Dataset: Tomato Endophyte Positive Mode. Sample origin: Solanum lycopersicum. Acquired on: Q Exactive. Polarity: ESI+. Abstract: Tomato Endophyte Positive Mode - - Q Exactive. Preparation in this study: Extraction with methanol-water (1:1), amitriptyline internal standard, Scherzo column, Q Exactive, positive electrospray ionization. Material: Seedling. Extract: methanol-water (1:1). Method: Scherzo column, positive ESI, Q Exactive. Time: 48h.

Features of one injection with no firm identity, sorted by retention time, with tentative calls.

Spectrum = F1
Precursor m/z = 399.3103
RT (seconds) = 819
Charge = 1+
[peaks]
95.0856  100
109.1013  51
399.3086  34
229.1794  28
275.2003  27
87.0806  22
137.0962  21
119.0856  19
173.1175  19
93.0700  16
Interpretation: Candidate ion formulas, none certain: C23H43O5+ 0.88. If right, neutral C23H42O5, [M+H]+. Under C23H43O5+: peaks explained: 229.1794 C13H25O3+, 173.1175 C9H17O3+, 137.0962 C9H13O+, 119.0856 C9H11+, 109.1013 C8H13+, 95.0856 C7H11+, 93.0700 C7H9+, 87.0806 C5H11O+. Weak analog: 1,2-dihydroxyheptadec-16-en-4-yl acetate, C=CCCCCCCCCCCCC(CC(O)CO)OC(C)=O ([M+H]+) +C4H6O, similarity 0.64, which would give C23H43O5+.

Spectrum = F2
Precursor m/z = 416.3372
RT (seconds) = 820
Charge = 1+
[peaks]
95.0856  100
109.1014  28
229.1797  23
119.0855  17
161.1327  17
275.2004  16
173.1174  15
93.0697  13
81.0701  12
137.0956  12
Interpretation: Tentative composition C23H46NO5+.
Peak formulas, by exact mass: 229.1797 C13H25O3+; 173.1174 C9H17O3+; 161.1327 C12H17+; 137.0956 C9H13O+; 119.0855 C9H11+; 109.1014 C8H13+; 95.0856 C7H11+; 93.0697 C7H9+; 81.0701 C6H9+

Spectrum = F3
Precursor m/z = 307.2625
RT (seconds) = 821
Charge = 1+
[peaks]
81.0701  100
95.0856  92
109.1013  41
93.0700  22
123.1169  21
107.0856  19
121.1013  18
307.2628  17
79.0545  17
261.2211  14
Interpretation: C20H35O2+; most likely C20H34O2 as [M+H]+. No structure assigned.
Peak formulas, by exact mass: 307.2628 precursor; 261.2211 C18H29O+; 123.1169 C9H15+; 121.1013 C9H13+; 109.1013 C8H13+; 107.0856 C8H11+; 95.0856 C7H11+; 93.0700 C7H9+; 81.0701 C6H9+; 79.0545 C6H7+

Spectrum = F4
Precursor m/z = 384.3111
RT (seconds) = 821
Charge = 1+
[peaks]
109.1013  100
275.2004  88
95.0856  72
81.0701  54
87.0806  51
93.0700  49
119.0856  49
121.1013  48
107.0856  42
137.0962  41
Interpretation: Tentative composition C22H42NO4+. Another ion of the same compound would help confirm this.
Peak formulas, by exact mass: 137.0962 C9H13O+; 121.1013 C9H13+; 119.0856 C9H11+; 109.1013 C8H13+; 107.0856 C8H11+; 95.0856 C7H11+; 93.0700 C7H9+; 87.0806 C5H11O+; 81.0701 C6H9+

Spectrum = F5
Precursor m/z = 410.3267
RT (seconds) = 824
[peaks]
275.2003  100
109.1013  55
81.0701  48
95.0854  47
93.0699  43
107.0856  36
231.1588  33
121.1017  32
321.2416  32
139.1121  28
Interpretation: Tentative composition C24H44NO4+.
Peak formulas, by exact mass: 321.2416 C20H33O3+; 231.1588 C12H23O4+; 139.1121 C9H15O+; 121.1017 C9H13+; 109.1013 C8H13+; 107.0856 C8H11+; 95.0854 C7H11+; 93.0699 C7H9+; 81.0701 C6H9+

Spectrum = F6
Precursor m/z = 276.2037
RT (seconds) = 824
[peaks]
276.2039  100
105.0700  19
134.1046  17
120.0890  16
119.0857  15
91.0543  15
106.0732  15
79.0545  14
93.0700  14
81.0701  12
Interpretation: Tentative composition C18H27O2+. What was isolated is the M+1 isotope of that ion.

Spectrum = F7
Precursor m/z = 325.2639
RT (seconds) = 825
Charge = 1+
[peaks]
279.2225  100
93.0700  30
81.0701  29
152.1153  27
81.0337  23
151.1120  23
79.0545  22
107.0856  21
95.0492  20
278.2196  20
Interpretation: Neutral losses: C2H6O to 279.2225. Fragments with one fitting formula: 107.0856 C8H11+, 95.0492 C6H7O+, 93.0700 C7H9+, 81.0701 C6H9+, 81.0337 C5H5O+, 79.0545 C6H7+.

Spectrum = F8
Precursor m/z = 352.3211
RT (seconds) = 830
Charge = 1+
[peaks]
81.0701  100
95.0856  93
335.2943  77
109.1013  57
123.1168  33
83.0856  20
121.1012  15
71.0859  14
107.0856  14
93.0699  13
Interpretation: A weak lead: FA 22:3, C22H38O2, [M+NH4]+.
Peak formulas, by exact mass: 335.2943 C22H39O2+; 123.1168 C9H15+; 121.1012 C9H13+; 109.1013 C8H13+; 107.0856 C8H11+; 95.0856 C7H11+; 93.0699 C7H9+; 83.0856 C6H11+; 81.0701 C6H9+; 71.0859 C5H11+

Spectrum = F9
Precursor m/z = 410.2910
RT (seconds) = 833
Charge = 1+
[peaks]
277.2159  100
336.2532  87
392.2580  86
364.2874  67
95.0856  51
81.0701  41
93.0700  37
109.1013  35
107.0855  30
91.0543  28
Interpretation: Tentative composition C23H40NO5+.
Peak formulas, by exact mass: 336.2532 C20H34NO3+; 277.2159 C18H29O2+; 109.1013 C8H13+; 107.0855 C8H11+; 95.0856 C7H11+; 93.0700 C7H9+; 91.0543 C7H7+; 81.0701 C6H9+

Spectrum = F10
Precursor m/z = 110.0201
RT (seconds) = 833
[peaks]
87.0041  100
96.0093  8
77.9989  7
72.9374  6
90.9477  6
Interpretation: Reads as magnesium adduct ion (MgC2H4N3O+).

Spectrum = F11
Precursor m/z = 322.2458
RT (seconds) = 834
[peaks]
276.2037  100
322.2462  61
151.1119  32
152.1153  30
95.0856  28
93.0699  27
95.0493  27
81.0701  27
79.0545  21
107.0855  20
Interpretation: Composition C20H33O3+; not identified further. What was isolated is the M+1 isotope of that ion.

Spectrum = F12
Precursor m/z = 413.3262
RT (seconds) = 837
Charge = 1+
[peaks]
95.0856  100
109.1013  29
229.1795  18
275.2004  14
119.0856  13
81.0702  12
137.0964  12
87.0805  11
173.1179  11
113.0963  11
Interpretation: Tentative composition C24H45O5+.
Peak formulas, by exact mass: 229.1795 C13H25O3+; 173.1179 C9H17O3+; 137.0964 C9H13O+; 119.0856 C9H11+; 113.0963 C7H13O+; 109.1013 C8H13+; 95.0856 C7H11+; 87.0805 C5H11O+; 81.0702 C6H9+

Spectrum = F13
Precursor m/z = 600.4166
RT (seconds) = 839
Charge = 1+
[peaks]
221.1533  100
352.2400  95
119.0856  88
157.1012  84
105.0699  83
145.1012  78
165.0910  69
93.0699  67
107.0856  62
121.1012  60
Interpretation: Fragments with one fitting formula: 157.1012 C12H13+, 145.1012 C11H13+, 121.1012 C9H13+, 119.0856 C9H11+, 107.0856 C8H11+, 105.0699 C8H9+, 93.0699 C7H9+. Candidate ion formulas, none certain: C36H59NO4P+ 0.24.

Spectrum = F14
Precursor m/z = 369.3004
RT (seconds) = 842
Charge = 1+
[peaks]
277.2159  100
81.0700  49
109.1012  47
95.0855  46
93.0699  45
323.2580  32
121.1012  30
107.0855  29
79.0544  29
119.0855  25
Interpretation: Tentative composition C22H41O4+. This scan alone may not settle the call.
Peak formulas, by exact mass: 323.2580 C20H35O3+; 121.1012 C9H13+; 119.0855 C9H11+; 109.1012 C8H13+; 107.0855 C8H11+; 95.0855 C7H11+; 93.0699 C7H9+; 81.0700 C6H9+; 79.0544 C6H7+

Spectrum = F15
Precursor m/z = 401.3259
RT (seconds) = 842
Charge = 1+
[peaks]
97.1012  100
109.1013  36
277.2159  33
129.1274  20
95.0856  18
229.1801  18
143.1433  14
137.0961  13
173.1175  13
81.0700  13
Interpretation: Candidate ion formulas, none certain: C23H45O5+ 0.88. If right, neutral C23H44O5, [M+H]+. Under C23H45O5+: main product ions: 229.1801 C13H25O3+, 173.1175 C9H17O3+, 143.1433 C9H19O+, 137.0961 C9H13O+, 129.1274 C8H17O+, 109.1013 C8H13+, 97.1012 C7H13+, 95.0856 C7H11+, 81.0700 C6H9+.
